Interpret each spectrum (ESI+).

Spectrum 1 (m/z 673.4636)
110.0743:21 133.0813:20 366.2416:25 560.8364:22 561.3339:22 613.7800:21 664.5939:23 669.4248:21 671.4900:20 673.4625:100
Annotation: Best ion formula, uncertain: C40H65O8+. A better scan would help confirm this. Much of the strong signal is not assigned to this ion. It comes off at 10.8 min.

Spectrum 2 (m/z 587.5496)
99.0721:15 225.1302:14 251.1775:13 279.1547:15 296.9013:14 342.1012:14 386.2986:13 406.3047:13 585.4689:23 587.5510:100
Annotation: The ion is C36H72N2NaO2+. This ion alone may not settle the call. It comes off at 11.0 min.

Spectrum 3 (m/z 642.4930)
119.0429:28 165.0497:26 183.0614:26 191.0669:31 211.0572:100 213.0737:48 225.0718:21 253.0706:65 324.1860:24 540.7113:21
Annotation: Best ion formula, uncertain: C36H68NO8+. A better scan would help confirm this. Much of the strong signal is not assigned to this ion. It comes off at 11.2 min.

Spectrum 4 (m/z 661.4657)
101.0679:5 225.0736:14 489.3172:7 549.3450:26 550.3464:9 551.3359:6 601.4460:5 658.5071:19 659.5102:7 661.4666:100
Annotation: Best ion formula, uncertain: C37H66NaO8+. This ion alone may not settle the call. It comes off at 11.3 min.

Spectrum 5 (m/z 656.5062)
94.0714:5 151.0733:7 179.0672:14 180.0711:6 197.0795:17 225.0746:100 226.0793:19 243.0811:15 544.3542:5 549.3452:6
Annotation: Best ion formula, uncertain: C37H70NO8+. A better scan would help confirm this. It comes off at 11.3 min.
Annotated peaks: 225.0746 = C11H13O5+ | 197.0795 = C10H13O4+

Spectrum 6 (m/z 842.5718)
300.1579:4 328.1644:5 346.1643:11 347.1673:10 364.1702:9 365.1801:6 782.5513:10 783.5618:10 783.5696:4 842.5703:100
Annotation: Neutral losses: C2H4O2 to 782.5513. Formula: undetermined. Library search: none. It comes off at 11.4 min.

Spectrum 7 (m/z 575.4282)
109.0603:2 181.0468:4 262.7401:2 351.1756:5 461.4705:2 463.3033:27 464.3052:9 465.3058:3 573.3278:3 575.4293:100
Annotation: Best ion formula, uncertain: C33H60NaO6+. It comes off at 11.7 min.
Annotated peaks: 575.4293 = precursor | 463.3033 = C25H44NaO6+ | 351.1756 = C17H28NaO6+ | 181.0468 = C7H10NaO4+

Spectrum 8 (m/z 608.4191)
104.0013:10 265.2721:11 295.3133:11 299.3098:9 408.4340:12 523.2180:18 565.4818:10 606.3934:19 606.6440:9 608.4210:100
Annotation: Best ion formula, uncertain: C36H60NNaO3P+. This ion alone may not settle the call. It comes off at 11.7 min.

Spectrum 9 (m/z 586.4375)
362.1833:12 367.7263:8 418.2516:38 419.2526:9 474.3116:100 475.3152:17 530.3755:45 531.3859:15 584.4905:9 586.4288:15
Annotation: Best ion formula, uncertain: C38H56N3O2+. A better scan would help confirm this. It comes off at 11.7 min.
Annotated peaks: 586.4288 = precursor | 530.3755 = C34H48N3O2+ | 474.3116 = C30H40N3O2+ | 362.1833 = C22H24N3O2+

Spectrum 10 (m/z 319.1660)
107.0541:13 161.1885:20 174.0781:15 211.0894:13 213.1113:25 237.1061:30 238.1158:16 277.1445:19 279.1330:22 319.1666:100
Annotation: The ion is C20H24NaO2+. This ion alone may not settle the call. Much of the strong signal is not assigned to this ion. It comes off at 11.8 min.

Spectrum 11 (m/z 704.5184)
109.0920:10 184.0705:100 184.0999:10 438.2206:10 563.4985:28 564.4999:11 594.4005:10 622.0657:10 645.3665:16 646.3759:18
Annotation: Best ion formula, uncertain: C38H75NO8P+. It comes off at 11.9 min.

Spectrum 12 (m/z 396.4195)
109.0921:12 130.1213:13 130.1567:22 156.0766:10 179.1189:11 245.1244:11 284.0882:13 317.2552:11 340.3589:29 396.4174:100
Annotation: Best ion formula, uncertain: C26H54NO+. It comes off at 12.1 min.

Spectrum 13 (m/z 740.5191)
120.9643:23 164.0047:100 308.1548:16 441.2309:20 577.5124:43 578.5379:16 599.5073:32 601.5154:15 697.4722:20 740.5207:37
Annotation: Best ion formula, uncertain: C39H76NNaO8P+. It comes off at 12.2 min.

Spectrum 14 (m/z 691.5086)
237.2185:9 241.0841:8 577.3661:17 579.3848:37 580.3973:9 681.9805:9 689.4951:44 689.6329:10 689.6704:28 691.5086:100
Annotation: Best ion formula, uncertain: C39H72NaO8+. This ion alone may not settle the call. It comes off at 12.3 min.

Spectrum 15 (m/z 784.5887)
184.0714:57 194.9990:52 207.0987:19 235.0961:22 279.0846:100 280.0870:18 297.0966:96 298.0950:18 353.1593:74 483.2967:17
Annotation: Best ion formula, uncertain: C44H83NO8P+. A better scan would help confirm this. It comes off at 12.3 min.

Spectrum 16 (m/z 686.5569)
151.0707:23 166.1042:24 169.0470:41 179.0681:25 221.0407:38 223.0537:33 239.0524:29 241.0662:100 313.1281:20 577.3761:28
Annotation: Best ion formula, uncertain: C39H76NO8+. A better scan would help confirm this. It comes off at 12.3 min.

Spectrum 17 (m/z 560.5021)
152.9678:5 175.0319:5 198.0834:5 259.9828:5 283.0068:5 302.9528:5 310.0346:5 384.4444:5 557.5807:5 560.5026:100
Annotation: The ion is C34H67NNaO3+. This ion alone may not settle the call. It comes off at 12.6 min.

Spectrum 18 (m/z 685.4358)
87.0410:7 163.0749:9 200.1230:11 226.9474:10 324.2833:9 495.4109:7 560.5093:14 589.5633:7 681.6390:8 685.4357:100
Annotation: The ion is C42H63NaO4P+. This ion alone may not settle the call. It comes off at 12.8 min.

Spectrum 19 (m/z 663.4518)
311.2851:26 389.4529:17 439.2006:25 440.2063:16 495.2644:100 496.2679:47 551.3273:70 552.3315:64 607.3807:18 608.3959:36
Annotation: Likely Tris(2,4-di-tert-butylphenyl)phosphate, CC(C)(C)c1ccc(OP(=O)(Oc2ccc(C(C)(C)C)cc2C(C)(C)C)Oc2ccc(C(C)(C)C)cc2C(C)(C)C)c(C(C)(C)C)c1 or a close isomer (C42H63O4P, [M+H]+). It comes off at 12.9 min.
Annotated peaks: 551.3273 = C34H48O4P+ | 495.2644 = C30H40O4P+ | 439.2006 = C26H32O4P+
Candidates for C42H63O4P [M+H]+, with the chance of each: 50% Tris(2,4-di-tert-butylphenyl)phosphate, CC(C)(C)c1ccc(OP(=O)(Oc2ccc(C(C)(C)C)cc2C(C)(C)C)Oc2ccc(C(C)(C)C)cc2C(C)(C)C)c(C(C)(C)C)c1 | 3% tris(2,6-ditert-butylphenyl) phosphate, CC(C)(C)c1cccc(C(C)(C)C)c1OP(=O)(Oc1c(C(C)(C)C)cccc1C(C)(C)C)Oc1c(C(C)(C)C)cccc1C(C)(C)C | 3% tris(3,4-ditert-butylphenyl) phosphate, CC(C)(C)c1ccc(OP(=O)(Oc2ccc(C(C)(C)C)c(C(C)(C)C)c2)Oc2ccc(C(C)(C)C)c(C(C)(C)C)c2)cc1C(C)(C)C | 44% not listed

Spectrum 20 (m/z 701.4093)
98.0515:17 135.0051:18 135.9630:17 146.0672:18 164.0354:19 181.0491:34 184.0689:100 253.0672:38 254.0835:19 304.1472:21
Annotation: Best ion formula, uncertain: C42H63KO4P+. This ion alone may not settle the call. Much of the strong signal is not assigned to this ion. It comes off at 13.0 min.

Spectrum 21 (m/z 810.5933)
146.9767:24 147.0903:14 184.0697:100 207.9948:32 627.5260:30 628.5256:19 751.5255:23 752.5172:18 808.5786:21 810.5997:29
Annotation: Best ion formula, uncertain: C46H85NO8P+. A better scan would help confirm this. It comes off at 13.2 min.

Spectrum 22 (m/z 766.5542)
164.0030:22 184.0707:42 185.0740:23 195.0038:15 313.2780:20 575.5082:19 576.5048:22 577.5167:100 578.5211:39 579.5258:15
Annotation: Best ion formula, uncertain: C40H81NO10P+. A better scan would help confirm this. It comes off at 13.3 min.
Annotated peaks: 577.5167 = C37H69O4+ | 576.5048 = C33H71NO4P+ | 195.0038 = C5H8O6P+

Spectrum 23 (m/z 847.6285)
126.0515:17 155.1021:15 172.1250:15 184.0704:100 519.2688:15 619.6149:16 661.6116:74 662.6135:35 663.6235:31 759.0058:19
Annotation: Best ion formula, uncertain: C46H89NO10P+. What was isolated is the M+1 isotope of that ion. It comes off at 13.4 min.

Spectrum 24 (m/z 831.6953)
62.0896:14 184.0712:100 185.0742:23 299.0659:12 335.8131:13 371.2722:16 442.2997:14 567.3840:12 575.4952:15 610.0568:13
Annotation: A weak lead: SM 42:0;O4, C47H97N2O8P, [M+H-H2O]+. It comes off at 13.5 min.

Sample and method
Organism listed for the study: Homo sapiens
MS platform: maXis
Preparation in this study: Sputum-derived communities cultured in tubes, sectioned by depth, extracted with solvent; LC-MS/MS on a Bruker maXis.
Study design: Cultured microbial communities from cystic fibrosis sputum were grown in tubes and sectioned along an oxygen gradient. Tubes were treated with antibiotics (tobramycin) or left untreated, and sections were profiled by LC-MS.
Material: sputum culture section
Treatment: untreated
Study: 3D WinCF Tubes
MassIVE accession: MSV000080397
